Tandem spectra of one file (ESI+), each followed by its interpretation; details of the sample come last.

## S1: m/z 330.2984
56.0487 830 [C3H6N+] | 57.0715 292 | 58.0655 788 [C3H8N+] | 62.9857 274 | 67.0511 88 | 70.0658 314 [C4H8N+] | 75.0167 251 | 77.0354 176 | 81.0708 200 [C6H9+] | 87.0436 1000 [C4H7O2+] | 88.0769 312 [C4H10NO+] | 93.0695 291 [C7H9+] | 159.0944 135 | 171.0972 80 | 221.1066 231 | 230.1001 116 | 299.1483 249 | 299.9436 49
Call: Ion formula probably C19H40NO3+. Confidence 0.79. Retention 138 s.
Chance of each structure: Penaresidin A, CCC(C)C(O)CCCCCCCCCCC1NC(CO)C1O as [M+H]+ 11%; 2-acetyloxyethyl-(dodecoxymethyl)-dimethylazanium, CCCCCCCCCCCCOC[N+](C)(C)CCOC(C)=O as [M]+ 3%; none of these 86%

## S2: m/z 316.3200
56.0500 547 [C3H6N+] | 57.0698 1000 [C4H9+] | 70.0652 642 [C4H8N+] | 71.0857 173 [C5H11+] | 72.0795 114 [C4H10N+] | 74.0573 575 | 77.0343 86 | 106.0599 207 | 128.0468 93 | 131.0812 149 | 156.0903 89 | 259.0998 44 | 291.0644 61
Call: Ion C19H42NO2+, likely [M+H]+ of C19H41NO2; structure open. Confidence 0.84. Retention 138 s.
Chance of each structure for C19H41NO2 [M+H]+: 2-[2-hydroxyethyl(pentadecyl)amino]ethanol, CCCCCCCCCCCCCCCN(CCO)CCO 33%; none of these 67%

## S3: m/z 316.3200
55.0512 64 | 56.0498 129 [C3H6N+] | 57.0697 1000 [C4H9+] | 65.0349 49 | 70.0614 206 | 74.0598 50 [C3H8NO+] | 88.0768 66 [C4H10NO+] | 171.0786 65
Call: [M+H]+ of C19H41NO2; a weak lead is 2-[2-hydroxyethyl(pentadecyl)amino]ethanol, CCCCCCCCCCCCCCCN(CCO)CCO or something close to it. Likely class: Organonitrogen compounds. Confidence 0.53. Retention 138 s.
Chance of each structure for C19H41NO2 [M+H]+: 2-[2-hydroxyethyl(pentadecyl)amino]ethanol, CCCCCCCCCCCCCCCN(CCO)CCO 53%; none of these 47%

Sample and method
Species: Antarctic bacteria
MS platform: Agilent QTOF
Preparation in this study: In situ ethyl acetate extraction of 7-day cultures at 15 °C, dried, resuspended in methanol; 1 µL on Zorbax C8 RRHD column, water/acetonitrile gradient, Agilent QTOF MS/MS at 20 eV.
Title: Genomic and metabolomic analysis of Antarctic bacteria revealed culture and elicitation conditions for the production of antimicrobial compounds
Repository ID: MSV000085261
